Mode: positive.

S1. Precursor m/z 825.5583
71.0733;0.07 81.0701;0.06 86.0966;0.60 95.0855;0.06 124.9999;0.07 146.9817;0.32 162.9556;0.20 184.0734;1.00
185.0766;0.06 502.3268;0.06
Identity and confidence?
Small ions: 95.0855 C7H11+, 86.0966 C5H12N+, 81.0701 C6H9+. No confident formula. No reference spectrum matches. RT = 443 s

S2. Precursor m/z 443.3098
57.0703;0.48 [C4H9+] 62.0603;0.12 [C2H8NO+] 67.0547;0.14 [C5H7+] 69.0701;0.10 [C5H9+] 71.0859;0.34 [C5H11+] 80.0497;0.10 [C5H6N+] 81.0700;0.13 [C6H9+] 83.0858;0.40 [C6H11+]
85.1013;0.32 [C6H13+] 86.0965;0.14 [C5H12N+] 90.9766;0.15 95.0855;0.38 [C7H11+] 96.0445;0.15 [C5H6NO+] 97.0398;0.69 [C4H5N2O+] 97.1012;0.14 [C7H13+] 98.0598;0.36 [C5H8NO+]
102.0913;0.08 [C5H12NO+] 108.0444;0.39 [C6H6NO+] 109.0284;0.09 [C6H5O2+] 109.1010;0.28 [C8H13+] 123.1168;0.08 [C9H15+] 126.0549;0.49 [C6H8NO2+] 127.0501;0.77 [C5H7N2O2+] 144.0652;0.34 [C6H10NO3+]
151.0504;0.69 [C7H7N2O2+] 155.0113;0.09 169.0606;1.00 [C7H9N2O3+] 184.0733;0.14 [C9H12O4+•] 187.0711;0.67 [C7H11N2O4+] 205.0824;0.09 [C7H13N2O5+] 283.2633;0.16 [C18H35O2+] 284.2667;0.29
285.2701;0.37 341.3242;0.31 342.3279;0.74 378.4459;0.07
Identity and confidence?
Ion formula probably C23H43N2O6+. RT = 426 s

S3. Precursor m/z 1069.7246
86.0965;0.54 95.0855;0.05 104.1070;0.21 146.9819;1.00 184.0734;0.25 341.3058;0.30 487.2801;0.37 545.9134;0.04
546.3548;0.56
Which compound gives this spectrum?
Small ions: 104.1070 C5H14NO+, 95.0855 C7H11+, 86.0965 C5H12N+. No confident formula. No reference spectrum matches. RT = 408 s

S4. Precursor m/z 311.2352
61.9201;0.02 67.0544;0.05 [C5H7+] 69.0704;0.04 [C5H9+] 79.0541;0.03 [C6H7+] 81.0701;0.05 [C6H9+] 83.9089;0.03 93.0695;0.05 [C7H9+] 95.0854;0.06 [C7H11+]
105.0699;0.04 [C8H9+] 117.0701;0.03 [C9H9+] 121.1011;0.03 [C9H13+] 122.8296;0.03 127.8761;0.03 129.0700;0.04 [C10H9+] 131.0861;0.03 [C10H11+] 133.1016;0.04 [C10H13+]
141.0697;0.03 [C11H9+] 157.1014;0.05 [C12H13+] 159.0812;0.03 [C11H11O+] 159.1169;0.05 [C12H15+] 169.1009;0.04 [C13H13+] 181.1001;0.05 183.1171;0.06 [C14H15+] 185.1332;0.04 [C14H17+]
195.1167;0.04 [C15H15+] 197.1329;0.05 [C15H17+] 209.1328;0.04 [C16H17+] 211.1493;0.04 213.1619;0.04 227.1782;0.04 237.1633;0.04 [C18H21+ (C4H10O lost)] 267.2103;0.06 [C20H27+ (C2H4O lost)]
270.3140;0.04 283.2427;0.04 [C21H31+ (CO lost)] 293.2260;0.46 [C22H29+ (H2O lost)] 311.2364;1.00 [C22H31O+ precursor]
What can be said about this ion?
A weak lead: FA 22:6, C22H32O2, [M+H-H2O]+. RT = 466 s

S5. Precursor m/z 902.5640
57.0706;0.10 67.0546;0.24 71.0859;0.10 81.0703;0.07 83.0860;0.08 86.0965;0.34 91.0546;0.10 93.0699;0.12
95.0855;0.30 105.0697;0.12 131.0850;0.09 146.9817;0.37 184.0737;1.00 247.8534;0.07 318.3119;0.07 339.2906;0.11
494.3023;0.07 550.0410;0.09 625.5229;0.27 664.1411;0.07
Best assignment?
Small ions: 131.0850 C10H11+, 105.0697 C8H9+, 95.0855 C7H11+, 93.0699 C7H9+, 91.0546 C7H7+, 86.0965 C5H12N+, 83.0860 C6H11+, 81.0703 C6H9+, 71.0859 C5H11+, 67.0546 C5H7+, 57.0706 C4H9+. No confident formula. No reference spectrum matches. RT = 411 s

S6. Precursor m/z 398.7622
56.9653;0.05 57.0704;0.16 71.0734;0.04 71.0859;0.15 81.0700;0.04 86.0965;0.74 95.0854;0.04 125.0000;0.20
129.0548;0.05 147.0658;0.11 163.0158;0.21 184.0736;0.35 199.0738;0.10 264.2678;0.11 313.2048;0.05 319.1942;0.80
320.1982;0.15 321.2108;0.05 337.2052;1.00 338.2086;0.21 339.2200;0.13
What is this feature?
Small ions: 129.0548 C6H9O3+, 86.0965 C5H12N+, 71.0859 C5H11+, 57.0704 C4H9+. No confident formula. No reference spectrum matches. RT = 417 s

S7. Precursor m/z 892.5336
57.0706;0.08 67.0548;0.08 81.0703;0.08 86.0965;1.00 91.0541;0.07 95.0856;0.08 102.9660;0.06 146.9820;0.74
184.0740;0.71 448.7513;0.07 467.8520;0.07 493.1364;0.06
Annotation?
Small ions: 95.0856 C7H11+, 91.0541 C7H7+, 86.0965 C5H12N+, 81.0703 C6H9+, 67.0548 C5H7+, 57.0706 C4H9+. No confident formula. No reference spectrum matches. RT = 432 s

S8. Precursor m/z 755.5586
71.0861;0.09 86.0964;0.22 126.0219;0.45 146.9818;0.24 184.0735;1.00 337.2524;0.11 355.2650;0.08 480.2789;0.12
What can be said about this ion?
Small ions: 86.0964 C5H12N+, 71.0861 C5H11+. No confident formula. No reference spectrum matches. RT = 468 s

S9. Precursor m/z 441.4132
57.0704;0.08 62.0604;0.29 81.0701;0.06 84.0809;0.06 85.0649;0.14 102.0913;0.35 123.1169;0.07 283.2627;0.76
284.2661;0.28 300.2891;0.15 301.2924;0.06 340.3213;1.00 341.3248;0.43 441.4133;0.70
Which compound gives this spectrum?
Likely formula C27H53NO3 ([M+H]+, ion C27H54NO3+). The selected precursor is its M+1 isotope peak. RT = 425 s

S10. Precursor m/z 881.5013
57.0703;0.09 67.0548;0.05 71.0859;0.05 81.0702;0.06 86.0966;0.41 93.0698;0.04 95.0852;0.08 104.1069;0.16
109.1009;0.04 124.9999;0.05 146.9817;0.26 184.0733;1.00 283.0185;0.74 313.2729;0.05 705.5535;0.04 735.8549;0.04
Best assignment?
Small ions: 104.1069 C5H14NO+, 95.0852 C7H11+, 86.0966 C5H12N+, 81.0702 C6H9+, 67.0548 C5H7+, 57.0703 C4H9+. No confident formula. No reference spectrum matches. RT = 432 s

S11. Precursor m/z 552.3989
60.0811;0.04 [C3H10N+] 86.0965;0.18 [C5H12N+] 104.1070;0.82 [C5H14NO+] 124.9998;0.06 [C2H6O4P+] 184.0734;1.00 [C5H15NO4P+] 534.3928;0.06 [C28H57NO6P+ (H2O lost)] 552.4026;0.10 [C28H59NO7P+ precursor]
What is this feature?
Likely formula C28H58NO7P ([M+H]+, ion C28H59NO7P+). Likely class: Glycerophospholipids. RT = 453 s

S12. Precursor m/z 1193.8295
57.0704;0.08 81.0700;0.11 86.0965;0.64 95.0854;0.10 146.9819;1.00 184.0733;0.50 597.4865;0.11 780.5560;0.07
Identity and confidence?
Small ions: 95.0854 C7H11+, 86.0965 C5H12N+, 81.0700 C6H9+, 57.0704 C4H9+. No confident formula. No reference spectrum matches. RT = 457 s
